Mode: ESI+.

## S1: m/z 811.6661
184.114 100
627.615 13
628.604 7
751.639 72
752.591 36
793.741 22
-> The ion is C47H92N2O6P+. A better scan would help confirm this. Retention time: 1325 s.

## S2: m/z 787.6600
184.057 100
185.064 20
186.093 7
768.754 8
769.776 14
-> Best ion formula, uncertain: C45H90N2O6P+. The selected precursor is its M+2 isotope peak. Retention time: 1340 s.

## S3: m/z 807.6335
146.982 10 C2H5NaO4P+
624.569 100
748.563 37 C42H80NNaO6P+ loss of C3H9N
-> Tentatively the lipid SM 40:2;O2 (C45H89N2O6P, [M+Na]+). Retention time: 1340 s.

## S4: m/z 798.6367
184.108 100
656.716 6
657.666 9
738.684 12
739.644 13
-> Best ion formula, uncertain: C46H89NO7P+. A better scan would help confirm this. Retention time: 1343 s.

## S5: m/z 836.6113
146.982 96 C2H5NaO4P+
184.074 34
465.238 6 C23H39NaO6P+
631.566 50 C41H75O4+
653.547 100
777.541 29 C43H79NaO8P+ loss of C3H9N
836.612 11 C46H88NNaO8P+ (precursor)
-> Tentatively the lipid PC 38:2 (C46H88NO8P, [M+Na]+). This ion alone may not settle the call. Retention time: 1343 s.

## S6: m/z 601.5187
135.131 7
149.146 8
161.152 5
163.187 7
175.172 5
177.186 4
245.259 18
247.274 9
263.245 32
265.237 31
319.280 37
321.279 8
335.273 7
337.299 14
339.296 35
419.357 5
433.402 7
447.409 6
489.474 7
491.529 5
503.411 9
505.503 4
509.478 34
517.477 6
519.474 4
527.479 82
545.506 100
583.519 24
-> Best ion formula, uncertain: C39H69O4+. Much of the strong signal is not assigned to this ion. Retention time: 1347 s.

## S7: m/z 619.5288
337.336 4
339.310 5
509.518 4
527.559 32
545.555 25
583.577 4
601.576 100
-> Likely inorganic or metal-containing ion. Retention time: 1350 s.

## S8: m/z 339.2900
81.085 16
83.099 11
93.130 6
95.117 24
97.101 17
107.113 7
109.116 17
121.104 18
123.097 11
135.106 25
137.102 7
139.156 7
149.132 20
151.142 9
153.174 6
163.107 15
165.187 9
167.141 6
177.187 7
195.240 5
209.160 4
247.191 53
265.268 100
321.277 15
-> The ion is C21H39O3+. A better scan would help confirm this. Much of the strong signal is not assigned to this ion. Retention time: 1350 s.

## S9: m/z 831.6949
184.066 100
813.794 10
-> Best ion formula, uncertain: C47H96N2O7P+. A better scan would help confirm this. Retention time: 1351 s.

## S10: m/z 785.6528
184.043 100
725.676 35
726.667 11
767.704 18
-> Ion C45H90N2O6P+, likely [M+H]+ of C45H89N2O6P; structure open. Retention time: 1354 s.

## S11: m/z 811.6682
184.036 100 C4H11NO5P+
751.652 37
752.629 21 C45H87NO5P+ loss of C2H5NO
782.400 8
793.740 20
-> Likely the lipid SM 42:3;O2 (C47H91N2O6P, [M+H]+). A better scan would help confirm this. Retention time: 1354 s.

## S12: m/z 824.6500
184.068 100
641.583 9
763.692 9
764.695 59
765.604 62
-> Best ion formula, uncertain: C48H91NO7P+. A better scan would help confirm this. Much of the strong signal is not assigned to this ion. Retention time: 1355 s.

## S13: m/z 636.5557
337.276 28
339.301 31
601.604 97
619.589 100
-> Best ion formula, uncertain: C39H74NO5+. A better scan would help confirm this. Much of the strong signal is not assigned to this ion. Retention time: 1356 s.

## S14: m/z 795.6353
146.982 18 C2H5NaO4P+
612.570 100
613.574 32
736.563 34 C41H80NNaO6P+ loss of C3H9N
737.567 12
-> Ion C44H89N2NaO6P+, likely [M+Na]+ of C44H89N2O6P; structure open. Likely class: Sphingolipids. Retention time: 1358 s.

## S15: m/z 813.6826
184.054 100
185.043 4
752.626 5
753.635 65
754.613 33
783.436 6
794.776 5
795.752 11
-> Best ion formula, uncertain: C47H94N2O6P+. A better scan would help confirm this. Retention time: 1359 s.

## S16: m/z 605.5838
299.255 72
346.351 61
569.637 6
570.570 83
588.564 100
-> Likely inorganic or metal-containing ion. A better scan would help confirm this. Retention time: 1361 s.

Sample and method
Organism or sample type: Homo sapiens
Instrument: LTQ Velos ETD
Method: LC-MS/MS lipidomics, positive mode
Material: blood plasma
Dataset: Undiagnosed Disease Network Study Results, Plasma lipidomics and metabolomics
